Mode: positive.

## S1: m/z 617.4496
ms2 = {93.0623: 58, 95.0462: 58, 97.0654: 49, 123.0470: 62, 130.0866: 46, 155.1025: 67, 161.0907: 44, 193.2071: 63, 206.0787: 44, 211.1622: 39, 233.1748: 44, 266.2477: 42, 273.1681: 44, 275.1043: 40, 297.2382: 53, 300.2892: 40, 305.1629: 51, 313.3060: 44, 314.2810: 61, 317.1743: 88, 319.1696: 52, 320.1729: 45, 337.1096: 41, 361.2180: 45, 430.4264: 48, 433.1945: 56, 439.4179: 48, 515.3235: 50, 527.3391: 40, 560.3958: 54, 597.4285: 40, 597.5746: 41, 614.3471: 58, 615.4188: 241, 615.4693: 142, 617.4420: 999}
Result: Low-mass fragments fit 161.0907 C6H13N2O3+, 97.0654 C6H9O+. Eluted at 478 s.

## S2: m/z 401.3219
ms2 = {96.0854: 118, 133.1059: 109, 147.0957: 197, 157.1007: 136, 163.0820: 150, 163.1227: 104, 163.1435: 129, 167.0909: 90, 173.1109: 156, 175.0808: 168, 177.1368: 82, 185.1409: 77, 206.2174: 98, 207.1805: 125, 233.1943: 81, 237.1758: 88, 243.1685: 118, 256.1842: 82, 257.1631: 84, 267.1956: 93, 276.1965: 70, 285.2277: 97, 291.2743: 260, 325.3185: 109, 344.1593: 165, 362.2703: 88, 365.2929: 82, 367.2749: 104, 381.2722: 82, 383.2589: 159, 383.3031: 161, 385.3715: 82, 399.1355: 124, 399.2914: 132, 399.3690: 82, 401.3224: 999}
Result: Ion formula probably C23H45O5+. A better scan would help confirm this. Eluted at 489 s.

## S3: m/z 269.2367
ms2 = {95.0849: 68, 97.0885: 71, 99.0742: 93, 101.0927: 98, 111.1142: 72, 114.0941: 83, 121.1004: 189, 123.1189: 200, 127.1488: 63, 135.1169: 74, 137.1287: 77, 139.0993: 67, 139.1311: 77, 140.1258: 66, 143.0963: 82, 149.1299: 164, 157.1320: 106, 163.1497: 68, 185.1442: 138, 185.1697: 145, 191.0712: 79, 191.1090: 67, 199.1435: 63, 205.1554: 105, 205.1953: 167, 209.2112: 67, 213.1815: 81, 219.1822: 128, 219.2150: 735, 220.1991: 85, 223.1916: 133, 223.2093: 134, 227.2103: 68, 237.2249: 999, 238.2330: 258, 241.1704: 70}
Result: Unknown. Eluted at 489 s.

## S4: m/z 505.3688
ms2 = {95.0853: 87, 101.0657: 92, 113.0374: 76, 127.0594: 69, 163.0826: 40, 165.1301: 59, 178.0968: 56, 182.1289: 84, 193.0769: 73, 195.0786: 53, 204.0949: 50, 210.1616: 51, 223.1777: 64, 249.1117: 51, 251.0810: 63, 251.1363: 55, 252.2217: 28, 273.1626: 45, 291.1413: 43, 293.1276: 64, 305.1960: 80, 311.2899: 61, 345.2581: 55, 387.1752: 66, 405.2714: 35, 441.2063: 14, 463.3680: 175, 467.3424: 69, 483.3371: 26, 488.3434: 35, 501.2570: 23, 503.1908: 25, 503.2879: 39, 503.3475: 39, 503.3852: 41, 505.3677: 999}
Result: Precursor loses NH3 to 488.3434. Low-mass fragments fit 95.0853 C7H11+. Eluted at 490 s.

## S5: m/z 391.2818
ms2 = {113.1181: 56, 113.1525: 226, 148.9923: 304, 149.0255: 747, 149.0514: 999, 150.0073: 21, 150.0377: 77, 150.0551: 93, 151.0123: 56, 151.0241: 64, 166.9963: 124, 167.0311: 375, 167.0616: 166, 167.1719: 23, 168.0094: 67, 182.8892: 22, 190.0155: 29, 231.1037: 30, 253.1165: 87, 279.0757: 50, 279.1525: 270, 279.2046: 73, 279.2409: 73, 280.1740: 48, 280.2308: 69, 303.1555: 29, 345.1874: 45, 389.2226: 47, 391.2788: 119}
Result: Ion formula probably C24H39O4+. Some main peaks are unassigned, so the spectrum may be mixed. Eluted at 506 s.

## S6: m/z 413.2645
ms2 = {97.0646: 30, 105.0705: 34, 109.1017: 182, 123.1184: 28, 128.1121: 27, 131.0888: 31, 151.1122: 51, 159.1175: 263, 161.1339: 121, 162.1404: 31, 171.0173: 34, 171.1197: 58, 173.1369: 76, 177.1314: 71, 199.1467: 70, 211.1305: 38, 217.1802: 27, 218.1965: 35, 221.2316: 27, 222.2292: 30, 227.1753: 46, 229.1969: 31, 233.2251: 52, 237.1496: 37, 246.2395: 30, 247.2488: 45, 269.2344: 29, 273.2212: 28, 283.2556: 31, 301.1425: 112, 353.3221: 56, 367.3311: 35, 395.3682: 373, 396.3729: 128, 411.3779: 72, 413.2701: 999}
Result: Low-mass fragments fit 159.1175 C12H15+, 151.1122 C10H15O+, 109.1017 C8H13+, 105.0705 C8H9+. Eluted at 506 s.

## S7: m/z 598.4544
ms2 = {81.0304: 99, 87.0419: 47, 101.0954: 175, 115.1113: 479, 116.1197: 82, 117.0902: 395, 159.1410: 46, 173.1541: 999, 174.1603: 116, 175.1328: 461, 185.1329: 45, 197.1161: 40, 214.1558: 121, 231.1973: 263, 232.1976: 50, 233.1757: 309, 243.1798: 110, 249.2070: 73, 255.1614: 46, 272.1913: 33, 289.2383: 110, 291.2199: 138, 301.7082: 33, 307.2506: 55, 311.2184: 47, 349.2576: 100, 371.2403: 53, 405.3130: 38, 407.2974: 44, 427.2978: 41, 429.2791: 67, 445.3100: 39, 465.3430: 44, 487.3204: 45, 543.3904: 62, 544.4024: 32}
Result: Ion formula probably C30H64NO10+. Eluted at 533 s.
Assigned peaks: m/z 101.0954 C6H13O+; m/z 115.1113 C7H15O+; m/z 117.0902 C6H13O2+; m/z 173.1541 C10H21O2+; m/z 175.1328 C9H19O3+; m/z 185.1329 C14H17+; m/z 233.1757 C12H25O4+; m/z 249.2070 C13H29O4+; m/z 289.2383 C16H33O4+; m/z 349.2576 C18H37O6+; m/z 407.2974 C21H43O7+; m/z 465.3430 C24H49O8+

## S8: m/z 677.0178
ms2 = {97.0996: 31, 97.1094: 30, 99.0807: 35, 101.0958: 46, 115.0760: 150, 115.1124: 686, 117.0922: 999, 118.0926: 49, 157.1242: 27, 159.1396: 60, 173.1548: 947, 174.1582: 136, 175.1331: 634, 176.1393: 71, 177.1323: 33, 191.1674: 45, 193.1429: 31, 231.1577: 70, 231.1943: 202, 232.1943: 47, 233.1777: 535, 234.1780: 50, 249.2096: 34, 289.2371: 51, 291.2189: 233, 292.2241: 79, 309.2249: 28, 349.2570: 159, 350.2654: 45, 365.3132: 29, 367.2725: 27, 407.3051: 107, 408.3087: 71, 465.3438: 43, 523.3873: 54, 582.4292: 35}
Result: Low-mass fragments fit 173.1548 C10H21O2+, 115.1124 C7H15O+, 115.0760 C6H11O2+. Eluted at 567 s.

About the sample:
Species: Homo sapiens
Instrument: maXis
Preparation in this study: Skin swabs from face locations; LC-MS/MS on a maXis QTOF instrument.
This injection: material: facial skin swab; time: day 1, 8 hours after first use; treatment: Colgate facial cleanser
Title: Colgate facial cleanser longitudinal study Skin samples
